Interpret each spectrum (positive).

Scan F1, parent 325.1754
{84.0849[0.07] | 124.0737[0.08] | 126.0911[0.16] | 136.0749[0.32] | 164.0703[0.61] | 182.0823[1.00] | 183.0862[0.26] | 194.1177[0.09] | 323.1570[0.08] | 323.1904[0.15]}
Best ion formula, uncertain: C16H25N2O5+. This scan alone may not settle the call. Elutes at 2.6 min.

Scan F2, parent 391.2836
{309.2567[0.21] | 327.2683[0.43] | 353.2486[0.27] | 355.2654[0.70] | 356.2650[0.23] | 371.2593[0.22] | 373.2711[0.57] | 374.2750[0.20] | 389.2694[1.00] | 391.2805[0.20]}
The ion is C24H39O4+. This scan alone may not settle the call. Elutes at 3.7 min.

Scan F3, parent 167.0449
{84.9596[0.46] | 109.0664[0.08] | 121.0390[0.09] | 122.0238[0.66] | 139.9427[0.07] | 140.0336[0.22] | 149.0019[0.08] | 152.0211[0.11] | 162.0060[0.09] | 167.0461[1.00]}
Precursor loses HCN to 140.0336, CH3NO to 122.0238, CH2O2 to 121.0390. Fragments with one fitting formula: 140.0336 C6H6NO3+. Elutes at 0.7 min.

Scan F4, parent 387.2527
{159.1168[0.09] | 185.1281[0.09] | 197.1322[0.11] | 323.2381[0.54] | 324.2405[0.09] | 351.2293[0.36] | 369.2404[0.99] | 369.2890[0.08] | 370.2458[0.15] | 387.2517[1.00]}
Ion C24H35O4+, likely [M+H]+ of C24H34O4; structure open. This scan alone may not settle the call. Confidence 0.70. Elutes at 3.6 min.
Structure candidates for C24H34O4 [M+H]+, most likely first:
  1,7-Dioxo-5beta-chol-2-en-24-oic acid, CC(CCC(=O)O)C1CCC2C3C(=O)CC4CC=CC(=O)C4(C)C3CCC12C (6%)
  7,12-Dioxochol-5-en-24-oic Acid, CC(CCC(=O)O)C1CCC2C3C(=O)C=C4CCCCC4(C)C3CC(=O)C12C (4%)
  3,12-Dioxochol-4-en-24-oic Acid, CC(CCC(=O)O)C1CCC2C3CCC4=CC(=O)CCC4(C)C3CC(=O)C12C (4%)
  none of these (86%)
Assigned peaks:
  387.2517 C24H35O4+ (precursor)
  369.2404 C24H33O3+ loss of H2O
  351.2293 C24H31O2+ loss of 2 H2O
  197.1322 C15H17+ loss of C9H18O4
  159.1168 C12H15+

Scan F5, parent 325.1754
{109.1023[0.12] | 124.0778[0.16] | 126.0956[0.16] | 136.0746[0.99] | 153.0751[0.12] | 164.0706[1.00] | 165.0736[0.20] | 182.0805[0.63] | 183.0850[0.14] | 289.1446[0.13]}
Ion C16H25N2O5+, likely [M+H]+ of C16H24N2O5; structure open. Confidence 0.78. Elutes at 2.5 min.
Assigned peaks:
  182.0805 C9H12NO3+ loss of C7H13NO2
  164.0706 C9H10NO2+ loss of C7H15NO3
  153.0751 C5H13O5+ loss of C11H12N2
  136.0746 C8H10NO+ loss of C8H15NO4

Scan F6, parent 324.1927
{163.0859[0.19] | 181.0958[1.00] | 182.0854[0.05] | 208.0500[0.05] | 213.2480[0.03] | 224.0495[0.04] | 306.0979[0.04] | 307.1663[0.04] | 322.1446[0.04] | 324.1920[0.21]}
Ion C16H26N3O4+, likely [M+H]+ of C16H25N3O4; structure open. This scan alone may not settle the call. Confidence 0.73. Elutes at 2.5 min.
Assigned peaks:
  324.1920 C16H26N3O4+ (precursor)
  181.0958 C9H13N2O2+ loss of C7H13NO2
  163.0859 C9H11N2O+ loss of C7H15NO3

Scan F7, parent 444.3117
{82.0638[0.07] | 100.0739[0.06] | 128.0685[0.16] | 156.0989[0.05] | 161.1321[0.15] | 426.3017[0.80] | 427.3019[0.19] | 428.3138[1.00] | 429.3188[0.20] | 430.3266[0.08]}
Best ion formula, uncertain: C27H42NO4+. This scan alone may not settle the call. Elutes at 2.9 min.

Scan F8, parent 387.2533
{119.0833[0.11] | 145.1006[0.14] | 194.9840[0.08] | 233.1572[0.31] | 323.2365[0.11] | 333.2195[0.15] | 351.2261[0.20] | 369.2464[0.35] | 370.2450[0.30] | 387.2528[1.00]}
The ion is C24H35O4+. Elutes at 3.6 min.

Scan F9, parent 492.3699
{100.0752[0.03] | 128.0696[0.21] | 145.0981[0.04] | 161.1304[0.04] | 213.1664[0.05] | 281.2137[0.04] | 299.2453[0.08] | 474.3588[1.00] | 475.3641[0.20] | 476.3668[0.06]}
Ion C29H50NO5+, likely [M+H]+ of C29H49NO5; structure open. Confidence 0.85. Elutes at 2.8 min.
Assigned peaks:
  474.3588 C29H48NO4+ loss of H2O
  128.0696 C6H10NO2+

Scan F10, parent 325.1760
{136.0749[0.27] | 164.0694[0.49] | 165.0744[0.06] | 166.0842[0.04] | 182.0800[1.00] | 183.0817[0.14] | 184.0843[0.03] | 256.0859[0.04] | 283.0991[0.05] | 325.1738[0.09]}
Ion C16H25N2O5+, likely [M+H]+ of C16H24N2O5; structure open. This scan alone may not settle the call. Confidence 0.71. Elutes at 2.6 min.
Assigned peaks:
  325.1738 C16H25N2O5+ (precursor)
  182.0800 C9H12NO3+ loss of C7H13NO2
  164.0694 C9H10NO2+ loss of C7H15NO3
  136.0749 C8H10NO+ loss of C8H15NO4

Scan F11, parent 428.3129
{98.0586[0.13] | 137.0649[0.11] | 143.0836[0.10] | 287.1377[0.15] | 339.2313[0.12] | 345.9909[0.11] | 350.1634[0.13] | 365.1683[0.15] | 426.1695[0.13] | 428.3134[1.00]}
Best ion formula, uncertain: C27H42NO3+. This scan alone may not settle the call. Elutes at 3.0 min.

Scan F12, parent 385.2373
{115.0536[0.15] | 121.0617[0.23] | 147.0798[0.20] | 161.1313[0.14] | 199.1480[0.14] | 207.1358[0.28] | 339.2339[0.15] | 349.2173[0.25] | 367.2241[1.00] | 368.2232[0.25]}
The ion is C24H33O4+. This scan alone may not settle the call. Elutes at 3.5 min.

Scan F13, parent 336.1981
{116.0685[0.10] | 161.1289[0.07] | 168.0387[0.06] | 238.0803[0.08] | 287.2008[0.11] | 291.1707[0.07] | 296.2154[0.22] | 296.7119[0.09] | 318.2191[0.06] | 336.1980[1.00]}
Unknown. Elutes at 2.3 min.

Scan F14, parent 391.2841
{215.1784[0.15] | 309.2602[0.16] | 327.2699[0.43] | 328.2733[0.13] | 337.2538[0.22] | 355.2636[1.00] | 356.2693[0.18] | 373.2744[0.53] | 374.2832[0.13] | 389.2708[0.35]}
[M+H]+ of C24H38O4; a weak lead is 12-Ketolithocholic acid, CC(CCC(=O)O)C1CCC2C3CCC4CC(O)CCC4(C)C3CC(=O)C12C or something close to it. Confidence 0.51. Elutes at 3.7 min.
Structure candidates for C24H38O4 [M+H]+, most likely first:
  12-Ketolithocholic acid, CC(CCC(=O)O)C1CCC2C3CCC4CC(O)CCC4(C)C3CC(=O)C12C (16%)
  3beta-Hydroxy-11-oxo-5beta-cholan-24-oic Acid, CC(CCC(=O)O)C1CCC2C3CCC4CC(O)CCC4(C)C3C(=O)CC12C (5%)
  3a,7k-chenodeoxy-cholic-acid, CC(CCC(=O)O)C1CCC2C3C(=O)CC4CC(O)CCC4(C)C3CCC12C (4%)
  none of these (75%)
Assigned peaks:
  373.2744 C24H37O3+ loss of H2O
  355.2636 C24H35O2+ loss of 2 H2O
  215.1784 C16H23+ loss of C8H16O4

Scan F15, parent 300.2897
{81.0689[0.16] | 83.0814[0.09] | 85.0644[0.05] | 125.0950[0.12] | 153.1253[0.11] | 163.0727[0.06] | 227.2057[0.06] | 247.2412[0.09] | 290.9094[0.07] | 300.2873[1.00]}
The ion is C18H38NO2+. Elutes at 3.6 min.

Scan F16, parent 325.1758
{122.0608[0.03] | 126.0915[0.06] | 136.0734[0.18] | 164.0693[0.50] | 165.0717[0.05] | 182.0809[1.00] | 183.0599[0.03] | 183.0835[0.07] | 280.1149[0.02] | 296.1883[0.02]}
Best ion formula, uncertain: C16H25N2O5+. This scan alone may not settle the call. Confidence 0.71. Elutes at 2.6 min.
Assigned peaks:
  182.0809 C9H12NO3+ loss of C7H13NO2
  164.0693 C9H10NO2+ loss of C7H15NO3
  126.0915 C7H12NO+ loss of C9H13NO4

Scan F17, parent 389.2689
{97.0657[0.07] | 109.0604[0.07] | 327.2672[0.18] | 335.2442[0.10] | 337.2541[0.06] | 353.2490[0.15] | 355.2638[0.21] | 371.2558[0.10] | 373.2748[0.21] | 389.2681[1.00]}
The ion is C24H37O4+. This scan alone may not settle the call. Elutes at 3.7 min.

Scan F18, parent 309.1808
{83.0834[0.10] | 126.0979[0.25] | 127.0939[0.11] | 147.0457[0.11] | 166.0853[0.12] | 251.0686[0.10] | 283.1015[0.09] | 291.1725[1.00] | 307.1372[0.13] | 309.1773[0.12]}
Best ion formula, uncertain: C16H25N2O4+. Elutes at 2.7 min.

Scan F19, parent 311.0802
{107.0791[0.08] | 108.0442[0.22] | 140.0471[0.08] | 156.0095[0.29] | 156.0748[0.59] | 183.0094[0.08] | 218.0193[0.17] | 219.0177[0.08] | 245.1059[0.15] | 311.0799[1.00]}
[M+H]+ of C12H14N4O4S; best candidate, uncertain: Sulfadimethoxine, COc1cc(NS(=O)(=O)c2ccc(N)cc2)nc(OC)n1. Confidence 0.56. Elutes at 2.9 min.
Structure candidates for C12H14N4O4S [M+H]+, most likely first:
  Sulfadimethoxine, COc1cc(NS(=O)(=O)c2ccc(N)cc2)nc(OC)n1 (56%)
  Sulfadoxine, COc1ncnc(NS(=O)(=O)c2ccc(N)cc2)c1OC (18%)
  sulphamoprine, COc1cc(OC)nc(NS(=O)(=O)c2ccc(N)cc2)n1 (13%)
  none of these (13%)
Assigned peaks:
  311.0799 C12H15N4O4S+ (precursor)
  219.0177 C5H7N4O4S+ loss of C7H8
  156.0095 C4H4N4OS+•
  140.0471 C7H8O3+•
  108.0442 C6H6NO+

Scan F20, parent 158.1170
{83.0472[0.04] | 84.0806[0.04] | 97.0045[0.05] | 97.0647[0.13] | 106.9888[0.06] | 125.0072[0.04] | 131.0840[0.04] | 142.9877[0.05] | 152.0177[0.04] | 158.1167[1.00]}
Ion C8H16NO2+, likely [M+H]+ of C8H15NO2; structure open. Elutes at 2.1 min.

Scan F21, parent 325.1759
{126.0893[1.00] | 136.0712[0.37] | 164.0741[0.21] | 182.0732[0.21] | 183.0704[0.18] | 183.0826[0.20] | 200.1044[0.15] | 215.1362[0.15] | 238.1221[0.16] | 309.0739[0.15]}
Best ion formula, uncertain: C16H25N2O5+. This scan alone may not settle the call. Some main peaks are unassigned, so the spectrum may be mixed. Elutes at 2.6 min.

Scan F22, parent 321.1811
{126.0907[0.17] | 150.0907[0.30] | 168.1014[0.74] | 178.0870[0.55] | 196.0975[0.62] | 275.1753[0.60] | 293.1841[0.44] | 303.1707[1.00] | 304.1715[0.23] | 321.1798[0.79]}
Ion C17H25N2O4+, likely [M+H]+ of C17H24N2O4; structure open. Confidence 0.89. Elutes at 2.8 min.
Assigned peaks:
  321.1798 C17H25N2O4+ (precursor)
  303.1707 C17H23N2O3+ loss of H2O
  293.1841 C16H25N2O3+ loss of CO
  275.1753 C16H23N2O2+ loss of CH2O2
  168.1014 C9H14NO2+ loss of C8H11NO2
  150.0907 C9H12NO+ loss of C8H13NO3
  126.0907 C7H12NO+ loss of C10H13NO3

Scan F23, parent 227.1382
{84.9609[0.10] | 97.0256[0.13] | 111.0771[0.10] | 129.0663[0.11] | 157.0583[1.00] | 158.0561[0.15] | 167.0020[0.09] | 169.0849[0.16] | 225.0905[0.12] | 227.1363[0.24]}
The ion is C11H19N2O3+. This scan alone may not settle the call. Some main peaks are unassigned, so the spectrum may be mixed. Elutes at 3.0 min.

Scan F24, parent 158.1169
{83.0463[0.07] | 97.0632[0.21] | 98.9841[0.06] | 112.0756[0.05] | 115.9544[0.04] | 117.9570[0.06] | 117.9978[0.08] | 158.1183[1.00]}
Ion C8H16NO2+, likely [M+H]+ of C8H15NO2; structure open. Elutes at 2.2 min.

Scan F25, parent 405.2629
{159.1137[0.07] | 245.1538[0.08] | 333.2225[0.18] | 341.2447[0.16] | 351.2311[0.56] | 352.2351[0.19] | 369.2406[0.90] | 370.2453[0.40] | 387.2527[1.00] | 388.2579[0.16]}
The ion is C24H37O5+. This scan alone may not settle the call. Confidence 0.96. Elutes at 3.1 min.
Assigned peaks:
  387.2527 C24H35O4+ loss of H2O
  369.2406 C24H33O3+ loss of 2 H2O
  351.2311 C24H31O2+ loss of 3 H2O
  341.2447 C23H33O2+ loss of CH2O2 + H2O
  245.1538 C16H21O2+ loss of C8H16O3

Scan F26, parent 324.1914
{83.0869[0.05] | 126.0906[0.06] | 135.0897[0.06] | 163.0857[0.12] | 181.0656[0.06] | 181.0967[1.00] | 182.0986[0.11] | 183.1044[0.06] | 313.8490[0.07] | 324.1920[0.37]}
Ion C16H26N3O4+, likely [M+H]+ of C16H25N3O4; structure open. This scan alone may not settle the call. Confidence 0.73. Elutes at 2.5 min.
Assigned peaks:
  324.1920 C16H26N3O4+ (precursor)
  181.0967 C9H13N2O2+ loss of C7H13NO2
  163.0857 C9H11N2O+ loss of C7H15NO3
  126.0906 C7H12NO+ loss of C9H14N2O3

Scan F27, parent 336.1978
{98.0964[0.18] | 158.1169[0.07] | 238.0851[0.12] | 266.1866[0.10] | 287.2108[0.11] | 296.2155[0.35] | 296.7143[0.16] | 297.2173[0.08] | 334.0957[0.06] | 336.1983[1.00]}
Fragments with one fitting formula: 98.0964 C6H12N+. Elutes at 2.3 min.

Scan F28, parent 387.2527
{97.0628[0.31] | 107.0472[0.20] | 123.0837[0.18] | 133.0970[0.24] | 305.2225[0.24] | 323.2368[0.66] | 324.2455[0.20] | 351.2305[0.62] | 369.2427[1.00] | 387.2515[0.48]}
Ion C24H35O4+, likely [M+H]+ of C24H34O4; structure open. Elutes at 3.6 min.

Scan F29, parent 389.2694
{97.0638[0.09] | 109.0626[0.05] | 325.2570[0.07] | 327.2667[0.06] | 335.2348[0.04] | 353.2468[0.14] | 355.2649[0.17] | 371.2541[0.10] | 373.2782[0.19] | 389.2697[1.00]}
Ion C24H37O4+, likely [M+H]+ of C24H36O4; structure open. Elutes at 3.8 min.

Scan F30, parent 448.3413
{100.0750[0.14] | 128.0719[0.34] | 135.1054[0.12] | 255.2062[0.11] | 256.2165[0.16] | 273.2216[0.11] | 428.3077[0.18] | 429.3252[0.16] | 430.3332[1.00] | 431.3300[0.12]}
Best ion formula, uncertain: C27H46NO4+. This scan alone may not settle the call. Elutes at 2.9 min.

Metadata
Source: Homo sapiens
MS platform: maXis
Extract: methanol-water (1:1)
Method: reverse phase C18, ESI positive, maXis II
Material: feces
Clinical group: healthy
Project: twin study
Keywords: fecal, NAFLD, twins
Accession: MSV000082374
